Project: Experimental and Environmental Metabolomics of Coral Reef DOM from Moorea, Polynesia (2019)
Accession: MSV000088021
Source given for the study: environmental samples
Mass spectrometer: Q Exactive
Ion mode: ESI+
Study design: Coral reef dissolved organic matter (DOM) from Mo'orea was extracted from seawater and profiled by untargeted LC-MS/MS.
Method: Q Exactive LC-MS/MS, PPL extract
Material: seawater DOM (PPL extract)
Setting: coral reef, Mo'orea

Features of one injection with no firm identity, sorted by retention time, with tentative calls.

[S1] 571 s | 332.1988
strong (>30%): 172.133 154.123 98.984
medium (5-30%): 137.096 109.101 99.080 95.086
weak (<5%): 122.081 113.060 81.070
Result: Fragments with one fitting formula: 172.133 C9H18NO2+, 154.123 C9H16NO+, 137.096 C9H13O+, 109.101 C8H13+, 99.080 C6H11O+, 95.086 C7H11+. Formula candidates: C17H31ClNO3+, score 0.13. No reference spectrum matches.

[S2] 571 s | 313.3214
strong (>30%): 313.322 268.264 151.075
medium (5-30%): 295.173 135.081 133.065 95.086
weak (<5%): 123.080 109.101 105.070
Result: Tentatively N-[3-(dimethylamino)propyl]tetradecanamide, CCCCCCCCCCCCCC(=O)NCCCN(C)C or a related isomer (C19H40N2O, [M+H]+).
Structure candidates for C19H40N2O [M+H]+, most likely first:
  0.23 N-[3-(dimethylamino)propyl]tetradecanamide, CCCCCCCCCCCCCC(=O)NCCCN(C)C
  0.77 none of these
Peak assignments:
  95.086 C7H11+
  105.070 C8H9+
  268.264 C17H34NO+ loss of C2H7N
  313.322 precursor

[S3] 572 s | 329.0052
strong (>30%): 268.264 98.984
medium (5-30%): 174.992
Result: Best ion formula, uncertain: C9H19Cl3O4P+. The selected precursor is its M+2 isotope peak.
